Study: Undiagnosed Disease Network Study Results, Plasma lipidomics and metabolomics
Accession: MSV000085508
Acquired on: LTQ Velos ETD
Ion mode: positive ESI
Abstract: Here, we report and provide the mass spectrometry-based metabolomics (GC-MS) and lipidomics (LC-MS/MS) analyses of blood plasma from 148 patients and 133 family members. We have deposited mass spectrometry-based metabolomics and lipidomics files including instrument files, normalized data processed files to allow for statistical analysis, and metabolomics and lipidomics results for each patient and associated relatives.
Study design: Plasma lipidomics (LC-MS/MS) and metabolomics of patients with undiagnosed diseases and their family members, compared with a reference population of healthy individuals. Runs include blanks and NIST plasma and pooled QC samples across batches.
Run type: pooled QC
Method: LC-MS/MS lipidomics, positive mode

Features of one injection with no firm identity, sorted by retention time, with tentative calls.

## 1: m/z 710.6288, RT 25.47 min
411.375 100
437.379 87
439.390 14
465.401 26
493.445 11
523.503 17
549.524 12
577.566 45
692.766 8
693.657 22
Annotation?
Composition C43H84NO6+; not identified further. A better scan would help confirm this.

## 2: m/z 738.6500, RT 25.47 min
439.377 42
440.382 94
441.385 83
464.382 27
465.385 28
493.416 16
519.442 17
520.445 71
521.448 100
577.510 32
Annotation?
Not annotated.

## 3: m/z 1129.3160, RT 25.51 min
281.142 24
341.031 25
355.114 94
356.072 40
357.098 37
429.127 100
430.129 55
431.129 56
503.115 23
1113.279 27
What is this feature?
Reads as siloxane background ion. A better scan would help confirm this.

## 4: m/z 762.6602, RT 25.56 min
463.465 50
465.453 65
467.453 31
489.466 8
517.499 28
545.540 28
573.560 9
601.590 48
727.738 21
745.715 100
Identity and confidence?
Composition C47H88NO6+; not identified further. A better scan would help confirm this.

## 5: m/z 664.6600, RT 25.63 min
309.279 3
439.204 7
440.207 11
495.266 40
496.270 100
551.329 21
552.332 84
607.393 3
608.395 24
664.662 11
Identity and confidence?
Tentative composition C43H86NO3+. Some main peaks are unassigned, so the spectrum may be mixed.

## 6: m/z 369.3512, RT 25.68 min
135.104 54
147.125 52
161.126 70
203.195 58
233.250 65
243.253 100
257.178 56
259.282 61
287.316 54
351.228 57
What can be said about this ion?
Composition C27H45+; not identified further. A better scan would help confirm this. Some main peaks are unassigned, so the spectrum may be mixed.

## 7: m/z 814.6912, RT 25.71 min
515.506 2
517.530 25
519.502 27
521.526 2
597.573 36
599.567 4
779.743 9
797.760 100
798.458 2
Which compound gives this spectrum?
Tentative composition C51H92NO6+. A better scan would help confirm this. Some main peaks are unassigned, so the spectrum may be mixed.

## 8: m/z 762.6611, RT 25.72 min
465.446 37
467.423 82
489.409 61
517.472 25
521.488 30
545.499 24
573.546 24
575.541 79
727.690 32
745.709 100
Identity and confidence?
Tentative composition C47H88NO6+. A better scan would help confirm this. Some main peaks are unassigned, so the spectrum may be mixed.
